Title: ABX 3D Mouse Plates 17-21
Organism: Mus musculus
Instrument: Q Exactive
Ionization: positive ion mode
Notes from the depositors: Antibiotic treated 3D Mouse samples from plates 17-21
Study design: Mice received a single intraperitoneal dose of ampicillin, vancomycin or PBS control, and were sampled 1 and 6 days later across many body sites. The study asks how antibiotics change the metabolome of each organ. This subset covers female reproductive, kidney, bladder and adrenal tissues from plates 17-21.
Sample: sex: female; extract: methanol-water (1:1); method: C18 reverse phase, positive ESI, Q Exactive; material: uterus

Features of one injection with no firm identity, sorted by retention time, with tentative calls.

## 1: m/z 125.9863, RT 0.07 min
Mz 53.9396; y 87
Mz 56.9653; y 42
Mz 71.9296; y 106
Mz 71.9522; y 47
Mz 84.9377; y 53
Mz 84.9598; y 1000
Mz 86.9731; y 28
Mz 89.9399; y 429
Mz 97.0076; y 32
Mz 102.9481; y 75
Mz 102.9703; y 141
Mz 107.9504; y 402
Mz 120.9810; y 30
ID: Likely inorganic or metal-containing ion.

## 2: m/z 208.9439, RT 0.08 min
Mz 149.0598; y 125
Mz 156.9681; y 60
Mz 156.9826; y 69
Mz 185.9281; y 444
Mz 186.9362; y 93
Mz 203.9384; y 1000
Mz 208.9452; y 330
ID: Likely inorganic or metal-containing ion.

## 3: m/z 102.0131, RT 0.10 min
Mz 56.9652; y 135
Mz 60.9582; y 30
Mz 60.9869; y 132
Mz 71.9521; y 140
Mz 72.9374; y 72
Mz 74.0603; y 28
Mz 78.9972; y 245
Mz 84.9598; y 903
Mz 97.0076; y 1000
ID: Likely inorganic or metal-containing ion.

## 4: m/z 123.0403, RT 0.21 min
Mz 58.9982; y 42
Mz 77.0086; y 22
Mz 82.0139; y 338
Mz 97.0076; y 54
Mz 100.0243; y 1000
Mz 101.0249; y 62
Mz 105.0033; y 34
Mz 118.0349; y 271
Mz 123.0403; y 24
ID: Reads as magnesium adduct ion (MgC4H7N2O+).

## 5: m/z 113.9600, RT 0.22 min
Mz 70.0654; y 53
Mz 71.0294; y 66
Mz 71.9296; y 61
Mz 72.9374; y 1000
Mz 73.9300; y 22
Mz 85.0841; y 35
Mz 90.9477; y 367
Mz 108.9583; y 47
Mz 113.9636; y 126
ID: Likely inorganic or metal-containing ion.

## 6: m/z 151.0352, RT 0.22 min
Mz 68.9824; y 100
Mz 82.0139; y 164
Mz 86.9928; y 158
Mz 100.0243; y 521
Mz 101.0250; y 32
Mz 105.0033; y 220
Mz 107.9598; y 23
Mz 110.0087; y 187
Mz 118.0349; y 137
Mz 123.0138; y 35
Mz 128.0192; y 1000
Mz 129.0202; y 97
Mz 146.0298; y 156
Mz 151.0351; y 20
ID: Reads as magnesium adduct ion (MgC5H7N2O2+).

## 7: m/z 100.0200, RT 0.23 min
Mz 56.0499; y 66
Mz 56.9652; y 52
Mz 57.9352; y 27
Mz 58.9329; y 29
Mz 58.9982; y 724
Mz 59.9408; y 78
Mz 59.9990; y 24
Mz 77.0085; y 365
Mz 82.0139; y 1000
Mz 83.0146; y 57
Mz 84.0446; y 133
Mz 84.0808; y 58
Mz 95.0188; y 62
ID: Formula: undetermined. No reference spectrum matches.

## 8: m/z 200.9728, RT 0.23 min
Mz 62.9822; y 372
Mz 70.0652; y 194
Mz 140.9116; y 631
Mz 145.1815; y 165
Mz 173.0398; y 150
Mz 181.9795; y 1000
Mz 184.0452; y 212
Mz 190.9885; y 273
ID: Likely inorganic or metal-containing ion. This scan alone may not settle the call.

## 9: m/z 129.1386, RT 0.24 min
Mz 56.0499; y 22
Mz 58.0655; y 90; id C3H8N+ (C4H9N lost)
Mz 72.0810; y 51; id C4H10N+ (C3H7N lost)
Mz 84.0444; y 1000
Mz 84.0808; y 660; id C5H10N+ (C2H7N lost)
Mz 85.0284; y 34
Mz 102.0549; y 22
Mz 112.1120; y 799; id C7H14N+ (NH3 lost)
Mz 113.1153; y 26
Mz 129.1385; y 466; id C7H17N2+ precursor
ID: Ion C7H17N2+, likely [M+H]+ of C7H16N2; structure open.
Structure candidates for C7H16N2 [M+H]+, most likely first: 3-pyrrolidin-1-ylpropan-1-amine, NCCCN1CCCC1 (0.28); 3-(butylideneamino)propan-1-amine, CCCC=NCCCN (0.04); other (0.68)

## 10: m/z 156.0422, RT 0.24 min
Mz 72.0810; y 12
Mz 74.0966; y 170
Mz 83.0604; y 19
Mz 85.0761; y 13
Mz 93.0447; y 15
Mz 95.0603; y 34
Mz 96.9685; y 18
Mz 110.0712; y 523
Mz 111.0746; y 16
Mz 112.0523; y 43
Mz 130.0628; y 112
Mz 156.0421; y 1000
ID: Likely inorganic or metal-containing ion. This scan alone may not settle the call.

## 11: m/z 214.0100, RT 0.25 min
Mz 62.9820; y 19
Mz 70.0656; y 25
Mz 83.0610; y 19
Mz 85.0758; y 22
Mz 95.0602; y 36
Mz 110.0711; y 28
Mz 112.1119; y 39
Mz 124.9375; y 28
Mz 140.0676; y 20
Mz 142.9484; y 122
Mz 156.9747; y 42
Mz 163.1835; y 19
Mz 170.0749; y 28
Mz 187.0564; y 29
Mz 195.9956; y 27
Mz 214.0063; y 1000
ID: Formula: undetermined. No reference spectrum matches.

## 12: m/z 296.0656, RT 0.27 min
Mz 86.0965; y 166; id C5H12N+
Mz 104.1070; y 1000; id C5H14NO+ choline
Mz 169.9859; y 121
Mz 203.0531; y 25
Mz 236.9925; y 271; id C5H11KO6P+ (C3H9N lost)
Mz 249.0398; y 31
Mz 296.0662; y 255; id C8H20KNO6P+ precursor
ID: [M+K]+ of C8H20NO6P, probably Glycero-3-phosphocholine, C[N+](C)(C)CCOP(=O)([O-])OCC(O)CO. Class: Glycerophospholipids.
Structure candidates for C8H20NO6P [M+K]+, most likely first: Glycero-3-phosphocholine, C[N+](C)(C)CCOP(=O)([O-])OCC(O)CO (0.82); other (0.18)

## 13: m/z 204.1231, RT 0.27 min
Mz 58.0655; y 21
Mz 60.0812; y 170; id C3H10N+
Mz 84.0809; y 36
Mz 85.0285; y 1000; id C4H5O2+
Mz 86.0318; y 20
Mz 112.1120; y 292; id C7H14N+ (C2H4O4 lost)
Mz 113.1154; y 30
Mz 129.1386; y 259
Mz 130.1423; y 33
Mz 144.1018; y 37
Mz 145.0495; y 145; id C6H9O4+ (C3H9N lost)
Mz 204.1232; y 319; id C9H18NO4+ precursor
ID: [M]+ of C9H18NO4; a weak lead is Acetylcarnitine, CC(=O)OC(CC(=O)O)C[N+](C)(C)C or something close to it.
Structure candidates for C9H18NO4 [M+H]+, most likely first: Acetylcarnitine, CC(=O)OC(CC(=O)O)C[N+](C)(C)C (0.30); other (0.70)

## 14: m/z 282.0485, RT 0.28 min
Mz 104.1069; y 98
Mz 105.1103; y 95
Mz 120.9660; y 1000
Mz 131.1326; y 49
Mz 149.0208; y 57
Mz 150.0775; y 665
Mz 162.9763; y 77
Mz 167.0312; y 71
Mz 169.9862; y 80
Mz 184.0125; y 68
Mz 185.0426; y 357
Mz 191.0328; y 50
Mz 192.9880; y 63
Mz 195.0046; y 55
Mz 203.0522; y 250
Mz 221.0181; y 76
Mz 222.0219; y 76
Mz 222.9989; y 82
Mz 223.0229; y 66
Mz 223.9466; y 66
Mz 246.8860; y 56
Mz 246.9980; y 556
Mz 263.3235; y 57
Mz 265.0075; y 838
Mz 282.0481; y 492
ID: By mass alone: 150.0775 C6H8N5+. Formula: undetermined. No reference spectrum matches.

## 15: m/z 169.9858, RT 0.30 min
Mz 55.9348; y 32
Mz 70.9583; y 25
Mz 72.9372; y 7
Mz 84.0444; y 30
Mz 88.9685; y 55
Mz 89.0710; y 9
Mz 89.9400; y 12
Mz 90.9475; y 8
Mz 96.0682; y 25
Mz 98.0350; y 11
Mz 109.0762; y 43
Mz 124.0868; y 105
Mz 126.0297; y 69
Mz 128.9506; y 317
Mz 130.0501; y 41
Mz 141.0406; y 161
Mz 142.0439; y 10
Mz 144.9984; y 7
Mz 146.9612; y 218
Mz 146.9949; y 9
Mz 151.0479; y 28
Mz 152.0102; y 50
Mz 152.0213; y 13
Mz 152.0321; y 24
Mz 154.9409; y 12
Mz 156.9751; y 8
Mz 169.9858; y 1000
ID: Likely inorganic or metal-containing ion. This scan alone may not settle the call.
